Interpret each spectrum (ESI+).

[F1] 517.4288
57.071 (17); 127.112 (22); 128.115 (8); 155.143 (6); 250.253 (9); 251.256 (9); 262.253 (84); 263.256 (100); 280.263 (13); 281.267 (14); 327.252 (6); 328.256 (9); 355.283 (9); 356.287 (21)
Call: Tentative composition C29H58NO6+. What was isolated is the M+1 isotope of that ion. RT 1257 s.

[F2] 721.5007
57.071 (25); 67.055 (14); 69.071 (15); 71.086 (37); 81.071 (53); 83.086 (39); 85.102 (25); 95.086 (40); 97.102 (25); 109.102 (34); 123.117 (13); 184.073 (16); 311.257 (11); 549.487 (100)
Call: Composition C38H74O10P+; not identified further. Class: Glycerophospholipids. Estimated probability 0.97. RT 1270 s.
Fragment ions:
57.071 C4H9+
67.055 C5H7+
69.071 C5H9+
71.086 C5H11+
81.071 C6H9+
83.086 C6H11+
85.102 C6H13+
95.086 C7H11+
97.102 C7H13+
109.102 C8H13+
123.117 C9H15+
184.073 C9H12O4+•

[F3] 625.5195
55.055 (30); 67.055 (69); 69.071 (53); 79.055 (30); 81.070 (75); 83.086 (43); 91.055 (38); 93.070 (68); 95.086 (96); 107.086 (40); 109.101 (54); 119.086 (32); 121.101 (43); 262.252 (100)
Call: Composition C41H69O4+; not identified further. Class: Glycerolipids. Estimated probability 0.99. RT 1274 s.
Fragment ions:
55.055 C4H7+
67.055 C5H7+
69.071 C5H9+
79.055 C6H7+
81.070 C6H9+
83.086 C6H11+
91.055 C7H7+
93.070 C7H9+
95.086 C7H11+
107.086 C8H11+
109.101 C8H13+
119.086 C9H11+

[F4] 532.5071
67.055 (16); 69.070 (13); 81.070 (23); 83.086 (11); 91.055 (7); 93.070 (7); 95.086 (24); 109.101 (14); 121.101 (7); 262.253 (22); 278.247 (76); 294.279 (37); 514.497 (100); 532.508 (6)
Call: Composition C35H66NO2+; not identified further. RT 1277 s.

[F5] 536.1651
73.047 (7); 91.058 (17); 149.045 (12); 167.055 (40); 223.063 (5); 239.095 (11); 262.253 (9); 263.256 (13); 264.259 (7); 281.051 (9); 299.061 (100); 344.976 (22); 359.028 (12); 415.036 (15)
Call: Likely siloxane background ion. Estimated probability 0.95. RT 1283 s.

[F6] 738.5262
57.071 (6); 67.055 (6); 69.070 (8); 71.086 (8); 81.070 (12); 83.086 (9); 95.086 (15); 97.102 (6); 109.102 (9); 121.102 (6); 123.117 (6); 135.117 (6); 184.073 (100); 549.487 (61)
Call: Tentative composition C38H77NO10P+. Estimated probability 0.56. RT 1283 s.
Fragment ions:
57.071 C4H9+
67.055 C5H7+
69.070 C5H9+
71.086 C5H11+
81.070 C6H9+
83.086 C6H11+
95.086 C7H11+
97.102 C7H13+
109.102 C8H13+
123.117 C9H15+
135.117 C10H15+
184.073 C5H15NO4P+

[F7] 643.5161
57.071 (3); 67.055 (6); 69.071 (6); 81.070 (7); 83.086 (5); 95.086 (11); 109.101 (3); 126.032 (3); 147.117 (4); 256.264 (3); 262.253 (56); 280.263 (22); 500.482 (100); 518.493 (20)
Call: C36H72N2O5P+; most likely C36H71N2O5P as [M+H]+. No structure assigned. RT 1283 s.

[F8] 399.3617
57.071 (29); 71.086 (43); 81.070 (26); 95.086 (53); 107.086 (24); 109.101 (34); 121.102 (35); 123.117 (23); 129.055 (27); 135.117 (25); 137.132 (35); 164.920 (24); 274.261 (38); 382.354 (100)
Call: C28H47O+; most likely C28H46O as [M+H]+. No structure assigned. Estimated probability 0.71. RT 1287 s.
Chance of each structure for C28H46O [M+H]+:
22-Dihydroergocalciferol, C=C1CCC(O)CC1=CC=C1CCCC2(C)C1CCC2C(C)CCC(C)C(C)C (0.14)
24-Methylenecholesterol, C=C(CCC(C)C1CCC2C3CC=C4CC(O)CCC4(C)C3CCC12C)C(C)C (0.14)
CCC(C=CC(C)C1CCC2C3CC=C4CC(O)CCC4(C)C3CCC12C)CC (0.07)
Brassicasterol, CC(C)C(C)C=CC(C)C1CCC2C3CC=C4CC(O)CCC4(C)C3CCC12C (0.05)
CC(C)C=CC(C)C(C)C1CCC2C3CC=C4CC(O)CCC4(C)C3CCC12C (0.04)
none of these (0.56)
Fragment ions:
57.071 C4H9+
71.086 C5H11+
81.070 C6H9+
95.086 C7H11+
107.086 C8H11+
109.101 C8H13+
123.117 C9H15+
135.117 C10H15+
137.132 C10H17+

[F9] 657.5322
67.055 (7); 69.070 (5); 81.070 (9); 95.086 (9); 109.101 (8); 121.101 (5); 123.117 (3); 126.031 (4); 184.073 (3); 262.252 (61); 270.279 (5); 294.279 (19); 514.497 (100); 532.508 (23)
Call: Tentative composition C37H74N2O5P+. RT 1289 s.

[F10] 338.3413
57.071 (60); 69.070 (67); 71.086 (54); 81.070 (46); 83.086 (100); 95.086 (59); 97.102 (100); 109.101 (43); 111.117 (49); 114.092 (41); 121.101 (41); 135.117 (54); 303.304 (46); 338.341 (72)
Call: C22H44NO+; most likely C22H43NO as [M+H]+. No structure assigned. Class: Fatty Acyls. Estimated probability 0.95. RT 1289 s.
Fragment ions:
57.071 C4H9+
69.070 C5H9+
71.086 C5H11+
81.070 C6H9+
83.086 C6H11+
95.086 C7H11+
97.102 C7H13+
109.101 C8H13+
111.117 C8H15+
114.092 C6H12NO+
135.117 C10H15+
338.341 C22H44NO+ (precursor)

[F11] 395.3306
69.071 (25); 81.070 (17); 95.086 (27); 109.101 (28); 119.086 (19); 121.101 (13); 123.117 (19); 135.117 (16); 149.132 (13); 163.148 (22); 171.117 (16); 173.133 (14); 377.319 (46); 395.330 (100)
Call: Composition C28H43O+; not identified further. Estimated probability 1.00. RT 1289 s.
Fragment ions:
69.071 C5H9+
81.070 C6H9+
95.086 C7H11+
109.101 C8H13+
119.086 C9H11+
123.117 C9H15+
135.117 C10H15+
149.132 C11H17+
163.148 C12H19+
171.117 C13H15+
173.133 C13H17+
395.330 C28H43O+ (precursor)

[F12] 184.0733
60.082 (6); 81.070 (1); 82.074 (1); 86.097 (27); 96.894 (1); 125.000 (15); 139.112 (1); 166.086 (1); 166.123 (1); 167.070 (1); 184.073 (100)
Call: Composition C5H15NO4P+; not identified further. Estimated probability 1.00. RT 1290 s.
Chance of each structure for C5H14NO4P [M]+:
Phosphocholine, C[N+](C)(C)CCOP(=O)([O-])O (0.48)
none of these (0.52)
Fragment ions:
60.082 C3H10N+
86.097 C5H12N+ loss of H3PO4
125.000 C2H6O4P+ loss of C3H9N
184.073 C5H15NO4P+ (precursor)

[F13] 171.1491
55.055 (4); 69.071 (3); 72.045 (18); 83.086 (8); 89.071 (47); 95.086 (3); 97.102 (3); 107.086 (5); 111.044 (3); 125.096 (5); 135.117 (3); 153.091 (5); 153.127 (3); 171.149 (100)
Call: [M+H]+ of C9H18N2O; a weak lead is 3-Cyclohexyl-1,1-dimethylurea, CN(C)C(=O)NC1CCCCC1 or something close to it. Estimated probability 0.53. RT 1290 s.
Chance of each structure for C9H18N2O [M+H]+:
3-Cyclohexyl-1,1-dimethylurea, CN(C)C(=O)NC1CCCCC1 (0.31)
none of these (0.69)
Fragment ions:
55.055 C4H7+
69.071 C5H9+
72.045 C3H6NO+ loss of C6H13N
83.086 C6H11+ loss of C3H8N2O
89.071 C3H9N2O+ loss of C6H10
95.086 C7H11+ loss of C2H8N2O
97.102 C7H13+ loss of C2H6N2O
107.086 C8H11+ loss of CH8N2O
125.096 C8H13O+ loss of CH6N2
171.149 C9H19N2O+ (precursor)

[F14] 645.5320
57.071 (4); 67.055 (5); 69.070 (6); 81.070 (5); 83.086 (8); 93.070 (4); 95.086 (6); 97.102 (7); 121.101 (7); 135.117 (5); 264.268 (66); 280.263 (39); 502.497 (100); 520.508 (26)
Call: Composition C36H74N2O5P+; not identified further. RT 1292 s.

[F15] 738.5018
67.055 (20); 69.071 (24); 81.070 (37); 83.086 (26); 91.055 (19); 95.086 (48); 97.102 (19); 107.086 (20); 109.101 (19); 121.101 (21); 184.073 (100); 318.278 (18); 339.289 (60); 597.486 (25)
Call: Neutral losses: C2H8NO4P to 597.486. Fragments with one fitting formula: 109.101 C8H13+, 107.086 C8H11+, 97.102 C7H13+, 95.086 C7H11+, 91.055 C7H7+, 83.086 C6H11+, 81.070 C6H9+, 69.071 C5H9+. No confident formula. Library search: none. RT 1293 s.

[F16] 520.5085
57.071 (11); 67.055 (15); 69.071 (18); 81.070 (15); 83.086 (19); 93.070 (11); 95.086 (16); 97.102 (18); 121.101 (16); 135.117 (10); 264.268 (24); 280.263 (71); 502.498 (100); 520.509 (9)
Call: Composition C34H66NO2+; not identified further. RT 1296 s.

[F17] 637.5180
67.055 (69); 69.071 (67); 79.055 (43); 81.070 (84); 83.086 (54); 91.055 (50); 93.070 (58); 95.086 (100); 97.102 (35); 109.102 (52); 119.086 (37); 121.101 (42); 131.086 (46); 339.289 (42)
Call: Tentative composition C42H69O4+. RT 1300 s.
Fragment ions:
67.055 C5H7+
69.071 C5H9+
79.055 C6H7+
81.070 C6H9+
83.086 C6H11+
91.055 C7H7+
93.070 C7H9+
95.086 C7H11+
97.102 C7H13+
109.102 C8H13+
119.086 C9H11+
131.086 C10H11+

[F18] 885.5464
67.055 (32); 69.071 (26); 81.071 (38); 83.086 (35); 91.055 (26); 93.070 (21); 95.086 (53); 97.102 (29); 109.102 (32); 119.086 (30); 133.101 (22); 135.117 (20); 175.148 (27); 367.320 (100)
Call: Tentative composition C47H82O13P+. Estimated probability 0.87. RT 1300 s.
Fragment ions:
67.055 C5H7+
69.071 C5H9+
81.071 C6H9+
83.086 C6H11+
91.055 C7H7+
93.070 C7H9+
95.086 C7H11+
97.102 C7H13+
109.102 C8H13+
119.086 C9H11+
133.101 C10H13+
135.117 C10H15+
175.148 C13H19+

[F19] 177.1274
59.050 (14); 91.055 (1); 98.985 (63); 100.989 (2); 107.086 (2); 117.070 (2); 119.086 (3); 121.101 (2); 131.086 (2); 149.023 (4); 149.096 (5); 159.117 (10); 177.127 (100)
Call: Composition C12H17O+; not identified further. RT 1302 s.

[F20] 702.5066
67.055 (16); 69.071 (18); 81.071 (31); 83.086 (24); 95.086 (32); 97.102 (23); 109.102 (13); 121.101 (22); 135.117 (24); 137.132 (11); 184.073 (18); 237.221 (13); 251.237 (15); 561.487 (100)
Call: Composition C38H73NO8P+; not identified further. Estimated probability 1.00. RT 1303 s.
Fragment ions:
67.055 C5H7+
69.071 C5H9+
81.071 C6H9+
83.086 C6H11+
95.086 C7H11+
97.102 C7H13+
109.102 C8H13+
135.117 C10H15+
137.132 C10H17+
184.073 C5H15NO4P+
237.221 C16H29O+
251.237 C17H31O+

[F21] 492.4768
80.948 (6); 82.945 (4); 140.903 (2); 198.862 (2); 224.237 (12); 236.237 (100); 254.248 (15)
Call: A weak lead: Cer 32:1;O2, C32H63NO3, [M+H-H2O]+. Estimated probability 0.65. RT 1303 s.
Fragment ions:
224.237 C15H30N+
236.237 C16H30N+
254.248 C16H32NO+

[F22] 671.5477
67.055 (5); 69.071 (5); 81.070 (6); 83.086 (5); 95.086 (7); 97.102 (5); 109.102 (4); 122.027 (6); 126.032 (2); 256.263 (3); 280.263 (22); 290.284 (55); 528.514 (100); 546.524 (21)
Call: Fragments with one fitting formula: 95.086 C7H11+, 83.086 C6H11+, 81.070 C6H9+, 69.071 C5H9+. No confident formula. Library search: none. RT 1309 s.

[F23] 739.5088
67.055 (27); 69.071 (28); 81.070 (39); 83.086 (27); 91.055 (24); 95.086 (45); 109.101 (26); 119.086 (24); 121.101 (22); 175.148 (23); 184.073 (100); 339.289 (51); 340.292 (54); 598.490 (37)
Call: Tentative composition C41H73NO8P+. What was isolated is the M+1 isotope of that ion. Estimated probability 0.89. RT 1313 s.

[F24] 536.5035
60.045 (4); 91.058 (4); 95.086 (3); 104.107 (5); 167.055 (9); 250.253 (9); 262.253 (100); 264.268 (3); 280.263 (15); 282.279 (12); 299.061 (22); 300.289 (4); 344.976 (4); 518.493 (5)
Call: Composition C34H66NO3+; not identified further. RT 1322 s.

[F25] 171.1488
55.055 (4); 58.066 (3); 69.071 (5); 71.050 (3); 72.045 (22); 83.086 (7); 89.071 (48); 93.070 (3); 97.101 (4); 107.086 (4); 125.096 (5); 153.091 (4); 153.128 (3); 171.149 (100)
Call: [M+H]+ of C9H18N2O; a weak lead is 3-Cyclohexyl-1,1-dimethylurea, CN(C)C(=O)NC1CCCCC1 or something close to it. Estimated probability 0.55. RT 1323 s.
Chance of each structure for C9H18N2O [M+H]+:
3-Cyclohexyl-1,1-dimethylurea, CN(C)C(=O)NC1CCCCC1 (0.30)
none of these (0.70)
Fragment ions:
55.055 C4H7+
58.066 C3H8N+
69.071 C5H9+
71.050 C4H7O+
72.045 C3H6NO+ loss of C6H13N
83.086 C6H11+ loss of C3H8N2O
89.071 C3H9N2O+ loss of C6H10
93.070 C7H9+ loss of C2H10N2O
97.101 C7H13+ loss of C2H6N2O
107.086 C8H11+ loss of CH8N2O
125.096 C8H13O+ loss of CH6N2
171.149 C9H19N2O+ (precursor)

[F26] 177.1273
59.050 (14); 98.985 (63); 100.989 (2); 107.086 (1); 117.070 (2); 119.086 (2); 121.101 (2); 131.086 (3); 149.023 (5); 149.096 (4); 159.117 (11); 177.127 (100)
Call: Composition C12H17O+; not identified further. RT 1336 s.

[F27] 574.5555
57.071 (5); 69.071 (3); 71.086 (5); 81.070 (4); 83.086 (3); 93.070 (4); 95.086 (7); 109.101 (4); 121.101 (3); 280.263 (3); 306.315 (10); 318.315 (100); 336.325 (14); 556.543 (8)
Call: Composition C38H72NO2+; not identified further. RT 1336 s.

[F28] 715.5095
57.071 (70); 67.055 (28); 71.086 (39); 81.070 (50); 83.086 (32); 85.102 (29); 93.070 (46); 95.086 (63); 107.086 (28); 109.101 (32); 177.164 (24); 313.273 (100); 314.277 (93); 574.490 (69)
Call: Fragments with one fitting formula: 109.101 C8H13+, 107.086 C8H11+, 95.086 C7H11+, 93.070 C7H9+, 85.102 C6H13+, 83.086 C6H11+, 81.070 C6H9+, 71.086 C5H11+. No confident formula. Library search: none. RT 1339 s.

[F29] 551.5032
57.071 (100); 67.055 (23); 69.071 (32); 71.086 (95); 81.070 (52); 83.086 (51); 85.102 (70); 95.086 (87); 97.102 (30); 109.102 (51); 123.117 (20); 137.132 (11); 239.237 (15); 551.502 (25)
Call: Tentative composition C35H67O4+. RT 1339 s.
Fragment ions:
57.071 C4H9+
67.055 C5H7+
69.071 C5H9+
71.086 C5H11+
81.070 C6H9+
83.086 C6H11+
85.102 C6H13+
95.086 C7H11+
97.102 C7H13+
109.102 C8H13+
123.117 C9H15+
137.132 C10H17+
239.237 C16H31O+
551.502 C35H67O4+ (precursor)

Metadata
Study organism: Bathymodiolus antarcticus|1684310
Acquired on: Q Exactive
Preparation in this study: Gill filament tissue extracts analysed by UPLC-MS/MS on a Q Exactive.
Material: gill filament
Title: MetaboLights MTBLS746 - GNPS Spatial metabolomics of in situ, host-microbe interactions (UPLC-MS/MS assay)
Tags: GNPS Metabolomics MetaboLights
